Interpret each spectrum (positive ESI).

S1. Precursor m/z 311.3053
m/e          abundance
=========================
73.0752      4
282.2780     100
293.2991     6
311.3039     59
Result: Ion formula probably C19H39N2O+. RT 151 s.
Assigned peaks: m/z 282.2780 C18H36NO+ | m/z 311.3039 C19H39N2O+ (precursor)

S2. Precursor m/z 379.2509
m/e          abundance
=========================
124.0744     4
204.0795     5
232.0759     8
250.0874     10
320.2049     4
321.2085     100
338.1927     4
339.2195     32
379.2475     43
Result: Formula candidates: C22H36ClN2O+ 0.15. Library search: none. RT 150 s.

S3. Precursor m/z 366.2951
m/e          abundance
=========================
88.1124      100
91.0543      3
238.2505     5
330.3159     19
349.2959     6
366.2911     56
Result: Precursor loses HCl to 330.3159. Small ions: 88.1124 C5H14N+. No formula scored well. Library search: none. RT 78 s.

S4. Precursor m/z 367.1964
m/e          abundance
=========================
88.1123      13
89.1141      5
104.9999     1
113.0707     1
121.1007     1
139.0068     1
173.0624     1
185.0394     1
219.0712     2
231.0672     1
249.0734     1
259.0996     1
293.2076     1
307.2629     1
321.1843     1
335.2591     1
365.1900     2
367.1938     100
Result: Small ions: 121.1007 C9H13+, 113.0707 C5H9N2O+, 88.1123 C5H14N+. No formula scored well. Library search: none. RT 98 s.

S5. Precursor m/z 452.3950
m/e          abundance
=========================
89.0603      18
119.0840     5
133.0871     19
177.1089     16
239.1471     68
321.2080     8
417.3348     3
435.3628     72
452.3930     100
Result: The ion is C24H54NO6+. Likely class: Organooxygen compounds. A better scan would help confirm this. RT 145 s.
Assigned peaks: m/z 239.1471 C10H23O6+ | m/z 452.3930 C24H54NO6+ (precursor)

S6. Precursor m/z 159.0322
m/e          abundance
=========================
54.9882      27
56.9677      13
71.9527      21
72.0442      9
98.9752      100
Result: Reads as inorganic or metal-containing ion. RT 143 s.

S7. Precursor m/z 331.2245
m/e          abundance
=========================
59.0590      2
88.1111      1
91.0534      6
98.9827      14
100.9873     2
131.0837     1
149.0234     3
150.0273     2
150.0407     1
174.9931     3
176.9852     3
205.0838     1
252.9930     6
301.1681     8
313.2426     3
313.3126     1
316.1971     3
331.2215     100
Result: Ion formula probably C19H32NaO3+. Another ion of the same compound would help confirm this. RT 97 s.

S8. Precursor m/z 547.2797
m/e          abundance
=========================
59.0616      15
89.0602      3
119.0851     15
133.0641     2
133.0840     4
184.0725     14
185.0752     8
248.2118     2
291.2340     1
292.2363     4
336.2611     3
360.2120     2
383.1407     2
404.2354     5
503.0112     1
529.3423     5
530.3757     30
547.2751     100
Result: Small ions: 119.0851 C9H11+, 89.0602 C4H9O2+. No formula scored well. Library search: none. RT 92 s.

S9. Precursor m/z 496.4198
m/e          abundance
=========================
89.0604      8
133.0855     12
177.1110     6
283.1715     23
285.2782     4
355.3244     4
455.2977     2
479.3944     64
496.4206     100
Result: Tentatively 3,6,9,12,15,18-Hexaoxadotriacontan-1-ol, CCCCCCCCCCCCCCOCCOCCOCCOCCOCCOCCO or a related isomer (C26H54O7, [M+NH4]+). Likely class: Organooxygen compounds. RT 155 s.
Assigned peaks: m/z 479.3944 C26H55O7+ | m/z 496.4206 C26H58NO7+ (precursor)
Ranked candidates for C26H54O7 [M+NH4]+: 3,6,9,12,15,18-Hexaoxadotriacontan-1-ol, CCCCCCCCCCCCCCOCCOCCOCCOCCOCCOCCO, p=68% | none of these, p=32%

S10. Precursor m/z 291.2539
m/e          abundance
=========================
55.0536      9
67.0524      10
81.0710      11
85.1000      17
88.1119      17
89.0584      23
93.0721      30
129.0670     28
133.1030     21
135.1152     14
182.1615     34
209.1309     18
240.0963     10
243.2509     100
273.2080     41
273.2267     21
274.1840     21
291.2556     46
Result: Small ions: 89.0584 C4H9O2+, 88.1119 C5H14N+, 85.1000 C6H13+, 55.0536 C4H7+. Commonly read as 89.0584 (polyethylene glycol unit), though other structures fit. No formula scored well. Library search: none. RT 77 s.

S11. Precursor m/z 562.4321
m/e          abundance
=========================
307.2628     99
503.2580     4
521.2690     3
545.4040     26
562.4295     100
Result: Tentatively CCCCCC=CCC=CCCCCCCCC(=O)OCCOCCOCCOCCOCCOCCO or a related isomer (C30H56O8, [M+NH4]+). RT 147 s.
Assigned peaks: m/z 307.2628 C20H35O2+ | m/z 545.4040 C30H57O8+ | m/z 562.4295 C30H60NO8+ (precursor)
Ranked candidates for C30H56O8 [M+NH4]+: CCCCCC=CCC=CCCCCCCCC(=O)OCCOCCOCCOCCOCCOCCO, p=64% | none of these, p=36%

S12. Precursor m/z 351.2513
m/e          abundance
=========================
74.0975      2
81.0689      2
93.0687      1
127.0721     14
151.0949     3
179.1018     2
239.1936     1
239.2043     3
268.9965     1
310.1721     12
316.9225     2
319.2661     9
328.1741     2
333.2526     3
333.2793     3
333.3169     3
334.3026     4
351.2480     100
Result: Ion formula probably C19H36NaO4+. Another ion of the same compound would help confirm this. RT 134 s.

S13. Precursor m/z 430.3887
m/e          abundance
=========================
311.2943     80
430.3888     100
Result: The ion is C25H52NO4+. A better scan would help confirm this. RT 168 s.
Assigned peaks: m/z 311.2943 C20H39O2+ | m/z 430.3888 C25H52NO4+ (precursor)

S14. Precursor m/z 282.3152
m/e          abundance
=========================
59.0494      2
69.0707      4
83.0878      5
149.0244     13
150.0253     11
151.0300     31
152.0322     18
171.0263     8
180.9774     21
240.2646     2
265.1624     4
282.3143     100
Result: Small ions: 69.0707 C5H9+, 59.0494 C3H7O+. No formula scored well. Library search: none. RT 154 s.

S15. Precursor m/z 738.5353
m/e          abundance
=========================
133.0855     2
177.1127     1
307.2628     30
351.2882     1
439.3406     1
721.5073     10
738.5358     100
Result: Likely CCCCCC=CCC=CCCCCCCCC(=O)OCCOCCOCCOCCOCCOCCOCCOCCOCCOCCO or a close isomer (C38H72O12, [M+NH4]+). RT 132 s.
Assigned peaks: m/z 133.0855 C6H13O3+ | m/z 307.2628 C20H35O2+ | m/z 721.5073 C38H73O12+ | m/z 738.5358 C38H76NO12+ (precursor)

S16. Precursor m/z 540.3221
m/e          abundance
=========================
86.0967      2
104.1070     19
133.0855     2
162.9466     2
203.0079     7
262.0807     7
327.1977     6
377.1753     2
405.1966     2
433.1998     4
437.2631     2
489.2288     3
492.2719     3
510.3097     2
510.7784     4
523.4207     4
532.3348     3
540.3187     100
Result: Precursor loses CH2O to 510.3097. Small ions: 104.1070 C5H14NO+, 86.0967 C5H12N+. Commonly read as 104.1070 (choline), though other structures fit. No formula scored well. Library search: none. RT 121 s.

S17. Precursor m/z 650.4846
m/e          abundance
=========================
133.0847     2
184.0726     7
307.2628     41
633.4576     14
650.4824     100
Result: Ion C34H68NO10+, likely [M+NH4]+ of C34H64O10; structure open. RT 143 s.
Assigned peaks: m/z 184.0726 C9H12O4+• | m/z 307.2628 C20H35O2+ | m/z 633.4576 C34H65O10+ | m/z 650.4824 C34H68NO10+ (precursor)
Ranked candidates for C34H64O10 [M+NH4]+: CCCCCC=CCC=CCCCCCCCC(=O)OCCOCCOCCOCCOCCOCCOCCOCCO (in silico), p=19% | none of these, p=81%

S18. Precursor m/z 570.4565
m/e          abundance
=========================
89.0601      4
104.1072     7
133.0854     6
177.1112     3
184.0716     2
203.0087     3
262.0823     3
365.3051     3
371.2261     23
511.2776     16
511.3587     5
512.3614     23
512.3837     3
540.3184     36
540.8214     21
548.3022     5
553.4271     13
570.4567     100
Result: Ion formula probably C29H64NO9+. A better scan would help confirm this. RT 119 s.

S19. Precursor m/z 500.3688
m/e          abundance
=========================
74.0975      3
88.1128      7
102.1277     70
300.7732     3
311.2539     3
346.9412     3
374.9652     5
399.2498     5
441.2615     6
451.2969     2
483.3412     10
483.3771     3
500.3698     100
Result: Precursor loses NH3 to 483.3412. Formula candidates: C26H50N3O6+ 0.58. Assuming C26H50N3O6+: fragment formulas: 483.3412 C26H47N2O6+, 399.2498 C20H35N2O6+, 102.1277 C6H16N+, 88.1128 C5H14N+. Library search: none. RT 71 s.

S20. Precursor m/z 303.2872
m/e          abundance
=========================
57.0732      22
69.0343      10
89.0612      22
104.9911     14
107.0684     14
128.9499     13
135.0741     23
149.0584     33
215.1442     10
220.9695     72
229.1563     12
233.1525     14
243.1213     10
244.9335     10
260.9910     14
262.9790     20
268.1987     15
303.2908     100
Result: Small ions: 69.0343 C4H5O+. No formula scored well. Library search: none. RT 175 s.

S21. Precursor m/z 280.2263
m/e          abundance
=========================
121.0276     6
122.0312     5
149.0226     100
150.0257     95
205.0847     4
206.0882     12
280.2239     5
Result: Ion formula probably C15H31NNaO2+. Another ion of the same compound would help confirm this. Much of the strong signal is not assigned to this ion. RT 80 s.

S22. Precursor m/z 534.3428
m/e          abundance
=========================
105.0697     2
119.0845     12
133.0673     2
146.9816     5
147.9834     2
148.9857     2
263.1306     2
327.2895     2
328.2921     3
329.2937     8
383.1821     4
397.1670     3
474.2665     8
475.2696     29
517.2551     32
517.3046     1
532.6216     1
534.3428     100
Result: Small ions: 119.0845 C9H11+, 105.0697 C8H9+. No formula scored well. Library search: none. RT 112 s.

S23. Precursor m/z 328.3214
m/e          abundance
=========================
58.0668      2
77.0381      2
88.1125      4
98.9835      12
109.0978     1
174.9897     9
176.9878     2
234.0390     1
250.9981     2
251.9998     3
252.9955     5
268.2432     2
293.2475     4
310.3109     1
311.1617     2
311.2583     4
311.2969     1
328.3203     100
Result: The ion is C20H42NO2+. RT 95 s.

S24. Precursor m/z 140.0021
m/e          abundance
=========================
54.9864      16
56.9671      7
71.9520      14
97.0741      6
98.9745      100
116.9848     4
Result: Reads as inorganic or metal-containing ion. RT 100 s.

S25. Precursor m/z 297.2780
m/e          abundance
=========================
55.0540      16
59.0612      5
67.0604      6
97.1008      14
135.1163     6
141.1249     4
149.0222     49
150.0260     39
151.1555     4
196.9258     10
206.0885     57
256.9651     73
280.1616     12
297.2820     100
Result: Small ions: 97.1008 C7H13+, 55.0540 C4H7+. No formula scored well. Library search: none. RT 139 s.

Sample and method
Organism: Homo sapiens
Medium: delipidated serum DMEM
Material: cells
Dose: 200 uM
Genotype: non-target control
Time: 24 h
Method: QTOF positive mode
Strain: Huh7 Lok cell line
Treatment: oleic acid
Data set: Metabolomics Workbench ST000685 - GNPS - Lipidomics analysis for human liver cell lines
